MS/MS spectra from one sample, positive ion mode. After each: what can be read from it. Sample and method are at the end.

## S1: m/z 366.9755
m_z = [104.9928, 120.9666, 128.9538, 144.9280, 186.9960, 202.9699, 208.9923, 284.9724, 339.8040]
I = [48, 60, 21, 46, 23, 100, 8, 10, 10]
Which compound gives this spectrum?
Probably not a sample metabolite as such: salt cluster ion, C6H12O10PNa4+. Retention time: 7.5 min. CE 35.

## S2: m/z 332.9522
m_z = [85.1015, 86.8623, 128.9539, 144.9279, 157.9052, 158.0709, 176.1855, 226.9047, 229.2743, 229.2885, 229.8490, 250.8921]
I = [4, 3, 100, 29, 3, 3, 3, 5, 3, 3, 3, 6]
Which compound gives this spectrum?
Reads as inorganic or metal-containing ion. Retention time: 7.5 min. CE 35.

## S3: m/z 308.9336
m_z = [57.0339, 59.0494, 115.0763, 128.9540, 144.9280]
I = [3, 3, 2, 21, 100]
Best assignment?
Reads as inorganic or metal-containing ion. Retention time: 7.5 min. CE 35.

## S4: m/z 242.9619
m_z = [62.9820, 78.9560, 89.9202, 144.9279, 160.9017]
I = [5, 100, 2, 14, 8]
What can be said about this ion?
Reads as inorganic or metal-containing ion. Retention time: 7.5 min. CE 35.

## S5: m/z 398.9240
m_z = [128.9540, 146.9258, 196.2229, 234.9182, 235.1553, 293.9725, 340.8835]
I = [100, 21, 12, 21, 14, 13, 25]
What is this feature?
Reads as inorganic or metal-containing ion. Retention time: 7.5 min. CE 35.

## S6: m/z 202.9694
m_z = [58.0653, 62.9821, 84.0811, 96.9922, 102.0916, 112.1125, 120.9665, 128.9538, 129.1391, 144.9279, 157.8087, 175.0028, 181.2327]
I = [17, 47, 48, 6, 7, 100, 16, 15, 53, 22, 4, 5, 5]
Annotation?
Probably not a sample metabolite as such: salt cluster ion, C4H6O4Na2K+. This scan alone may not settle the call. Retention time: 7.5 min. CE 35.

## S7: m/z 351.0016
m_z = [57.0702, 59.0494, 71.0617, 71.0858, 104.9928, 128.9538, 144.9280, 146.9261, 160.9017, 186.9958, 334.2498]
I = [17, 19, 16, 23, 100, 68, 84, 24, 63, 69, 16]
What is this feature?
Probably not a sample metabolite as such: salt cluster ion, C8H12O8Na5+. Retention time: 7.5 min. CE 35.

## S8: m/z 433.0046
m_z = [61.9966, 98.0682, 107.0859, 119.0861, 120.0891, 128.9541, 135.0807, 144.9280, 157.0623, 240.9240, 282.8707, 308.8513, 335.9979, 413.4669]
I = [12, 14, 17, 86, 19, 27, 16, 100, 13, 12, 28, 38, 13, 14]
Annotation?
Probably not a sample metabolite as such: salt cluster ion, C10H15O10Na6+. This scan alone may not settle the call. The spectrum may be mixed. Retention time: 7.5 min. CE 35.

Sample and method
Source: Vibrio cholerae
Acquired on: Thermo Fusion Orbitrap
Sample: method: hilic pos; material: bacterial cells; strain: N16961 background
Project: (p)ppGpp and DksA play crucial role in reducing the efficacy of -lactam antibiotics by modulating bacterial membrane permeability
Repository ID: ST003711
